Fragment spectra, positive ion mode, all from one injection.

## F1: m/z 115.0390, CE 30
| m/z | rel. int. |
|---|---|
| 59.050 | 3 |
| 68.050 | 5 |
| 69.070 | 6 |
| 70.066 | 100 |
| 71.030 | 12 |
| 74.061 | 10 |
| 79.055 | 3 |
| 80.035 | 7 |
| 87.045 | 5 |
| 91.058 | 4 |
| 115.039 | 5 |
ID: Fragments with one fitting formula: 87.045 C4H7O2+. The spectrum may be mixed. It comes off at 11.4 min.

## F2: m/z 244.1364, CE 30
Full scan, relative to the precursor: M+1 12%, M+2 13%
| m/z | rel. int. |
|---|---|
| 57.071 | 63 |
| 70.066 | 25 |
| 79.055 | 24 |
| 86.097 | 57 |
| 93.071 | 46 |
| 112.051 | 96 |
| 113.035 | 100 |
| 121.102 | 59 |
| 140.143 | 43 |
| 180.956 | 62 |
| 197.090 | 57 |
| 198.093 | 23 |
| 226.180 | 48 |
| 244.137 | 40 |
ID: Fragments with one fitting formula: 140.143 C9H18N+, 121.102 C9H13+. It comes off at 11.6 min.

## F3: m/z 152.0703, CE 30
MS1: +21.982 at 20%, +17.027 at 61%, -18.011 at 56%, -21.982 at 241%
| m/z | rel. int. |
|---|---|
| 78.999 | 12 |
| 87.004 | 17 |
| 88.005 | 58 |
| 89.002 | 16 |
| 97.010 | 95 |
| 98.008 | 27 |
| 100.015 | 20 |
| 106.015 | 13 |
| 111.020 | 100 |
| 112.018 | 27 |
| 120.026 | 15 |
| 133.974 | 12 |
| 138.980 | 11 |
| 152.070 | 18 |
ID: Best ion formula, uncertain: C8H10NO2+. Some main peaks are unassigned, so the spectrum may be mixed. It comes off at 11.8 min.

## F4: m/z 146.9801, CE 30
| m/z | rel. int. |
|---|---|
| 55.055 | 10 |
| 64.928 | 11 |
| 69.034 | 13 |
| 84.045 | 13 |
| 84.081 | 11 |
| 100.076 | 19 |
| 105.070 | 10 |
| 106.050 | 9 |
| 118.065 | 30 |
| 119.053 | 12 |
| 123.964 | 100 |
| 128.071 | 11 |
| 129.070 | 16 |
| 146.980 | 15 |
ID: Unknown. The spectrum may be mixed. It comes off at 11.8 min.

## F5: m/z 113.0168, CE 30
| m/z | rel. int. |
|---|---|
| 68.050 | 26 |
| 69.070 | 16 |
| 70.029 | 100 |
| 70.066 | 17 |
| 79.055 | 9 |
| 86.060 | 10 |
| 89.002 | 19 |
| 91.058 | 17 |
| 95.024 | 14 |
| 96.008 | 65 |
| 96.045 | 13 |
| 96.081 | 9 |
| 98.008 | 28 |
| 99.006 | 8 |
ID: No annotation. The spectrum may be mixed. It comes off at 11.8 min.

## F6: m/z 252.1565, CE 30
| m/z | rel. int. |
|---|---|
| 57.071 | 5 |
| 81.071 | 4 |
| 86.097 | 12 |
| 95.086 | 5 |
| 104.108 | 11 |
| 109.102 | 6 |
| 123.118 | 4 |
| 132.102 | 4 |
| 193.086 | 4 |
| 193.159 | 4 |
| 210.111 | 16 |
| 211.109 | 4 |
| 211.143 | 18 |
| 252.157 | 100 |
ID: Neutral losses: C3H6 to 210.111. Fragments with one fitting formula: 132.102 C6H14NO2+, 109.102 C8H13+. The spectrum may be mixed. It comes off at 12.0 min.

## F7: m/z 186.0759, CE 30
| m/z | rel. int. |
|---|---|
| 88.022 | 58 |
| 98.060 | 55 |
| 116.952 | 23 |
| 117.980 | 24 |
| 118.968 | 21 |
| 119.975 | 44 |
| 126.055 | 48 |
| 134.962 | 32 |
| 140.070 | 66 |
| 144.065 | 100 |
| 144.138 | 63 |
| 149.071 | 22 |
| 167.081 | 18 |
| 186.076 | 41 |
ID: Best ion formula, uncertain: C8H12NO4+. The spectrum may be mixed. It comes off at 12.2 min.

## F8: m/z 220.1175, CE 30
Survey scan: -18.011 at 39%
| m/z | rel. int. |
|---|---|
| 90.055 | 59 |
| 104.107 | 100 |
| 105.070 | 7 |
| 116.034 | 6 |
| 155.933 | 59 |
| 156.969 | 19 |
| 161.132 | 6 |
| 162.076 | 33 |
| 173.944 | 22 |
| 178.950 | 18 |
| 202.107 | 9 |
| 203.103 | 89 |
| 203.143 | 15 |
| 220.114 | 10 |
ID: Ion C9H18NO5+, likely [M+H]+ of C9H17NO5; structure open. It comes off at 12.3 min.

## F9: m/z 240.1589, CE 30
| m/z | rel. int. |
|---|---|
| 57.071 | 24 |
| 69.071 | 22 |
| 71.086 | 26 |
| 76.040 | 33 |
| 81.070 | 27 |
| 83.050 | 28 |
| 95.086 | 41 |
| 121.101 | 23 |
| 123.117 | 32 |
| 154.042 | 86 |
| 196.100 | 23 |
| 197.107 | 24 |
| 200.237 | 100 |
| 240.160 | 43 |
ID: Best ion formula, uncertain: C13H22NO3+. Estimated probability 0.74. It comes off at 12.5 min.
Assigned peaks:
240.160 precursor
123.117 C9H15+
121.101 C9H13+
95.086 C7H11+
83.050 C5H7O+
81.070 C6H9+
76.040 C2H6NO2+
71.086 C5H11+
69.071 C5H9+
57.071 C4H9+

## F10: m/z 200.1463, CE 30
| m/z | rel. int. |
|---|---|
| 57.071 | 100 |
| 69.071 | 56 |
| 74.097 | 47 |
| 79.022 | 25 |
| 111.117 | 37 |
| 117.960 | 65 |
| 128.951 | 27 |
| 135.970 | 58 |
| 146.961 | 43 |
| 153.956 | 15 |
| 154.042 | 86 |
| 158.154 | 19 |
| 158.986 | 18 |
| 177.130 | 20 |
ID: Fragments with one fitting formula: 111.117 C8H15+, 74.097 C4H12N+. The spectrum may be mixed. It comes off at 12.6 min.

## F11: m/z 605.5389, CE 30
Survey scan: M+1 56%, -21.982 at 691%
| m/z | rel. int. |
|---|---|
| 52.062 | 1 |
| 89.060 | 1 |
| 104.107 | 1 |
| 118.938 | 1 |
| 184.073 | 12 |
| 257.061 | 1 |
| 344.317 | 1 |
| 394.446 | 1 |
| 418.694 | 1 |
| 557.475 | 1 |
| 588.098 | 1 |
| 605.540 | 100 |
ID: Fragments with one fitting formula: 104.107 C5H14NO+, 89.060 C4H9O2+. It comes off at 12.6 min.

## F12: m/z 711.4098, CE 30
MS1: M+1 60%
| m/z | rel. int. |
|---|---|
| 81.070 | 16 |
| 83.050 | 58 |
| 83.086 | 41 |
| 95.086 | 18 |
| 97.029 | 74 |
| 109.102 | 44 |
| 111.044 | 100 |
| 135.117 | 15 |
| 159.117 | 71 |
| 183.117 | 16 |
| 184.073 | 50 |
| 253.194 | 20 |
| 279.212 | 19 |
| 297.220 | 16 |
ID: Fragments with one fitting formula: 159.117 C12H15+, 135.117 C10H15+, 111.044 C6H7O2+, 109.102 C8H13+, 97.029 C5H5O2+, 95.086 C7H11+, 83.086 C6H11+, 83.050 C5H7O+, 81.070 C6H9+. It comes off at 12.7 min.

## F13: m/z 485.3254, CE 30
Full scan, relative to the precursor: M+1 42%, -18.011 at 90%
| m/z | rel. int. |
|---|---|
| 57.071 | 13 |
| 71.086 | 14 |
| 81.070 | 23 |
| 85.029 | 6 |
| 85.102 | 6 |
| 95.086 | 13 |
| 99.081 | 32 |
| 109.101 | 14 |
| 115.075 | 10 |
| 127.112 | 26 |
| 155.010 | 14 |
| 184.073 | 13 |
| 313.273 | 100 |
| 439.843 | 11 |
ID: Best ion formula, uncertain: C30H45O5+. The call may need more than this one scan. Estimated probability 0.84. It comes off at 12.8 min.
Assigned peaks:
313.273 C19H37O3+
184.073 C9H12O4+•
127.112 C8H15O+
115.075 C6H11O2+
109.101 C8H13+
99.081 C6H11O+
95.086 C7H11+
85.102 C6H13+
85.029 C4H5O2+
81.070 C6H9+
71.086 C5H11+
57.071 C4H9+

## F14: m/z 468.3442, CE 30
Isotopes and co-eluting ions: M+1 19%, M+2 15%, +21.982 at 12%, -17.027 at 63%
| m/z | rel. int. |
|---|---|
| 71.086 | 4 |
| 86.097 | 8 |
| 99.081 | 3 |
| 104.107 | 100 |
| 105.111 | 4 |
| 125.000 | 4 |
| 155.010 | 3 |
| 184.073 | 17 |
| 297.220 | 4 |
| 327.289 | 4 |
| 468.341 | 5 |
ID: Likely the lipid LPC O-15:0 (C23H50NO6P, [M+H]+). Estimated probability 0.82. It comes off at 12.8 min.
Assigned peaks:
468.341 precursor
327.289 C20H39O3+
184.073 C5H15NO4P+
125.000 C2H6O4P+
104.107 C5H14NO+
86.097 C5H12N+

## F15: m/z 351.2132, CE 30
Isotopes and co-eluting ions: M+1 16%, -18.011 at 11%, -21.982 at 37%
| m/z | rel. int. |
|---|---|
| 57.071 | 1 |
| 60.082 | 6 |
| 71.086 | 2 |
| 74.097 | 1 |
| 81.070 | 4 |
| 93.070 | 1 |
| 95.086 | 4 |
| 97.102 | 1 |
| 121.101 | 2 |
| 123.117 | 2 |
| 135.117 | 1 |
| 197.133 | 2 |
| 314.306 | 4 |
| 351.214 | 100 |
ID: Fragments with one fitting formula: 135.117 C10H15+, 123.117 C9H15+, 121.101 C9H13+, 97.102 C7H13+, 95.086 C7H11+, 93.070 C7H9+, 81.070 C6H9+, 74.097 C4H12N+, 71.086 C5H11+. It comes off at 12.9 min.

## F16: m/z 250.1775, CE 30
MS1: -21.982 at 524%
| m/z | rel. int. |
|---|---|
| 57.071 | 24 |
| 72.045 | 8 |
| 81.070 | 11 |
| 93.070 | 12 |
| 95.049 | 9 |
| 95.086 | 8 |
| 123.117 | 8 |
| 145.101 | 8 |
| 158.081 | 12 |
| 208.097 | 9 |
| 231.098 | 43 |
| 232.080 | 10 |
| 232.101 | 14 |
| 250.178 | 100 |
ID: Ion formula C13H25NNaO2+; adduct and structure open. Another ion of the same compound would help confirm this. Estimated probability 0.97. It comes off at 13.0 min.
Assigned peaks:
250.178 precursor
145.101 C11H13+
123.117 C9H15+
95.086 C7H11+
95.049 C6H7O+
93.070 C7H9+
81.070 C6H9+
72.045 C3H6NO+
57.071 C4H9+

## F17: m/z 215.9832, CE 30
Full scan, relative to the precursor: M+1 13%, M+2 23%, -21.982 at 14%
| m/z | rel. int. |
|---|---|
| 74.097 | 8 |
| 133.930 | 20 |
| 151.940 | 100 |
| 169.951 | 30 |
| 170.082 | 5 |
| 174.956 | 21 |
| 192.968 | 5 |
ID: Likely inorganic or metal-containing ion. Estimated probability 0.80. It comes off at 13.1 min.

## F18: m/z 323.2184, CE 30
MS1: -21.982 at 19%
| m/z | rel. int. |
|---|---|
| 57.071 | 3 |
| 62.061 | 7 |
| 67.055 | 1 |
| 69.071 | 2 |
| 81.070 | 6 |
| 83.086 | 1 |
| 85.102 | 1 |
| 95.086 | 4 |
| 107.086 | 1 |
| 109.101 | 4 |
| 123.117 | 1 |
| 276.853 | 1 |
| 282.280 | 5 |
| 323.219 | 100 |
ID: Best ion formula, uncertain: C17H32NaO4+. The call may need more than this one scan. Estimated probability 0.74. It comes off at 13.1 min.
Assigned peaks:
323.219 precursor
123.117 C9H15+
109.101 C8H13+
107.086 C8H11+
95.086 C7H11+
85.102 C6H13+
83.086 C6H11+
81.070 C6H9+
69.071 C5H9+
67.055 C5H7+
57.071 C4H9+

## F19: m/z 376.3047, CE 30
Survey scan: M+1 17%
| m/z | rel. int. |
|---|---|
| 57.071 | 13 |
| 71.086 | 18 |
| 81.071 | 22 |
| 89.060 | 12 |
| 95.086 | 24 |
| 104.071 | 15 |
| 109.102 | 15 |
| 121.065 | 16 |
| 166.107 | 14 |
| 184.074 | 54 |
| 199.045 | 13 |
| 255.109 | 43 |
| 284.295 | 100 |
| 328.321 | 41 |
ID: Fragments with one fitting formula: 121.065 C8H9O+, 104.071 C4H10NO2+, 95.086 C7H11+, 89.060 C4H9O2+. It comes off at 13.2 min.

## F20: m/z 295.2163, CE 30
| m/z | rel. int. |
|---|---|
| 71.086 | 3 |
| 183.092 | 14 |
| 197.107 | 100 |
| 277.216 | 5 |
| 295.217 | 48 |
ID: Tentative formulas, best first: C20H27N2+ (score 0.91, explains 59%). Top candidate: [M+H]+ of C20H26N2. Assuming C20H27N2+: assigned ions: 197.107 C13H13N2+, 183.092 C12H11N2+. It comes off at 13.2 min.

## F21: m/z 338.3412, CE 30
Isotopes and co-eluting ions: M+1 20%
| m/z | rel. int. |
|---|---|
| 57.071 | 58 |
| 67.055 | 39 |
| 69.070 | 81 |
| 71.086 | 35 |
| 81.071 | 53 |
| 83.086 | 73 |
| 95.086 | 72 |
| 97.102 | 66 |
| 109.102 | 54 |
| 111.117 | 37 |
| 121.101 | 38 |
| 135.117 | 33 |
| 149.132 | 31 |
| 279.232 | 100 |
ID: Ion formula C22H44NO+; adduct and structure open. Estimated probability 1.00. It comes off at 13.3 min.
Assigned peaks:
149.132 C11H17+
135.117 C10H15+
121.101 C9H13+
111.117 C8H15+
109.102 C8H13+
97.102 C7H13+
95.086 C7H11+
83.086 C6H11+
81.071 C6H9+
71.086 C5H11+
69.070 C5H9+
67.055 C5H7+
57.071 C4H9+

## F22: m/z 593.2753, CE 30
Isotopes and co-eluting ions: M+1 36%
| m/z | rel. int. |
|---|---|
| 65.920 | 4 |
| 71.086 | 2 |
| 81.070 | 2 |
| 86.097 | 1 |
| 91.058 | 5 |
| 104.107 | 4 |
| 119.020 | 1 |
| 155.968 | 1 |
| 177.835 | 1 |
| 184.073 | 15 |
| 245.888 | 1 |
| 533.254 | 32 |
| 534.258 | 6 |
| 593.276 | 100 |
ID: Fragments with one fitting formula: 104.107 C5H14NO+, 81.070 C6H9+, 71.086 C5H11+. Tentative formulas, best first: C33H39F2N4O2S+ (score 0.18, explains 68%). It comes off at 13.3 min.

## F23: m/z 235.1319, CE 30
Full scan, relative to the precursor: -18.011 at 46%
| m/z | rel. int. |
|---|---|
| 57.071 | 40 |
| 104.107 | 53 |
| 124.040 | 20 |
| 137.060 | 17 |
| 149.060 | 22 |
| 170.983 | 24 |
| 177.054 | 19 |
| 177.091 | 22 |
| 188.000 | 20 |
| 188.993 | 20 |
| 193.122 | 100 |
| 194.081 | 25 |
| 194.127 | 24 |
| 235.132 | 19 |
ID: Neutral losses: C2H2O to 193.122. Fragments with one fitting formula: 104.107 C5H14NO+. Possible markers: 104.107 (choline). It comes off at 13.4 min.

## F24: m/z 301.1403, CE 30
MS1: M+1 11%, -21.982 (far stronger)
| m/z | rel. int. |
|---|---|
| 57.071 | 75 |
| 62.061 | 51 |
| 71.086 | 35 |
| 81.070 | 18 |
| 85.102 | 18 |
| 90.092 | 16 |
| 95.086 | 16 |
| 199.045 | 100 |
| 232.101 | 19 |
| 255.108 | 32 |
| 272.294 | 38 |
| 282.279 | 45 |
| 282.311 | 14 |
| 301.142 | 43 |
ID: Ion formula C16H22NaO4+; adduct and structure open. Another ion of the same compound would help confirm this. It comes off at 13.4 min.

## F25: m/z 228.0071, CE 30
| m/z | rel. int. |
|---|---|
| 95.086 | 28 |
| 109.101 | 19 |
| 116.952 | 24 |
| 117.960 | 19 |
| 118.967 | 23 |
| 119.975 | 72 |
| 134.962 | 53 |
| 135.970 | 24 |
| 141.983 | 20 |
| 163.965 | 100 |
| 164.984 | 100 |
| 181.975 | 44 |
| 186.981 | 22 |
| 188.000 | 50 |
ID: Likely inorganic or metal-containing ion. Estimated probability 0.80. The spectrum may be mixed. It comes off at 13.4 min.

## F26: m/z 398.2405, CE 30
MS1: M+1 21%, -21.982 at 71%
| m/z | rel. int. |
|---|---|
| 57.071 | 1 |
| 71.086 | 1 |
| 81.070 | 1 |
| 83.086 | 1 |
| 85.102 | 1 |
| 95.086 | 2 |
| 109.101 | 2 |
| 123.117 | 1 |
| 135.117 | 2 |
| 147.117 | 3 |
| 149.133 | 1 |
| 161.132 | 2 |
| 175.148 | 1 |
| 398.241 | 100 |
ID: [M+Na]+ of C21H33N3O3; best candidate, uncertain: CC(C)(C)C(=O)Nc1cc(NC(=O)C(C)(C)C)cc(NC(=O)C(C)(C)C)c1. Another ion of the same compound would help confirm this. Estimated probability 0.61. It comes off at 13.4 min.
Assigned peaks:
398.241 precursor
175.148 C13H19+
161.132 C12H17+
149.133 C11H17+
147.117 C11H15+
135.117 C10H15+
123.117 C9H15+
109.101 C8H13+
95.086 C7H11+
85.102 C6H13+
83.086 C6H11+
81.070 C6H9+
71.086 C5H11+
57.071 C4H9+

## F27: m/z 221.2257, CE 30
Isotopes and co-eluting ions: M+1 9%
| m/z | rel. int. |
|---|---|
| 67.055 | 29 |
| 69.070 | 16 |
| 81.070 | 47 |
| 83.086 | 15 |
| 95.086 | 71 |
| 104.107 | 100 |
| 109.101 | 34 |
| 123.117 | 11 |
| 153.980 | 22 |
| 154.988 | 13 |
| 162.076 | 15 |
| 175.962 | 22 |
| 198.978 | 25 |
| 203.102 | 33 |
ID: Ion formula C16H29+; adduct and structure open. Some main peaks are unassigned, so the spectrum may be mixed. It comes off at 13.5 min.

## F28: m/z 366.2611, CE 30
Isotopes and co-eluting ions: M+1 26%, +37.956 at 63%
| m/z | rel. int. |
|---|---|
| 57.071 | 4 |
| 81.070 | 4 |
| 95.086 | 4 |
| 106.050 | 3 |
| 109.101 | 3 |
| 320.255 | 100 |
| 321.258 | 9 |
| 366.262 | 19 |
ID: Best ion formula, uncertain: C19H37NNaO4+. It comes off at 13.5 min.

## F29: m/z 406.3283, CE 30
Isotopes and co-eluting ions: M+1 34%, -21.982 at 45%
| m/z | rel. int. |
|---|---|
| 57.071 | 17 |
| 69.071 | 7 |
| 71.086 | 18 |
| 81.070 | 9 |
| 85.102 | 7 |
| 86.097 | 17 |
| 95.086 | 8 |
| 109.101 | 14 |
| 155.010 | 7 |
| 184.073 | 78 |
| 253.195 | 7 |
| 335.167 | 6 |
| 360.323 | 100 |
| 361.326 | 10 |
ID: Neutral losses: CH2O2 to 360.323. Fragments with one fitting formula: 95.086 C7H11+, 86.097 C5H12N+, 85.102 C6H13+, 81.070 C6H9+. Tentative formulas, best first: C23H45NNaO3+ (score 0.18, explains 58%). It comes off at 13.5 min.

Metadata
Species: Mus musculus
Instrument: Thermo Q Exactive Orbitrap
Study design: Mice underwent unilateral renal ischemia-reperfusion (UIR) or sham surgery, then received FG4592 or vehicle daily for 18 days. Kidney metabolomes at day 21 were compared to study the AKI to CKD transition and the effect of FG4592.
Sample: method: positive mode; treatment: sham surgery; time: day 21 after surgery; strain: C57BL/6; material: kidney
Project: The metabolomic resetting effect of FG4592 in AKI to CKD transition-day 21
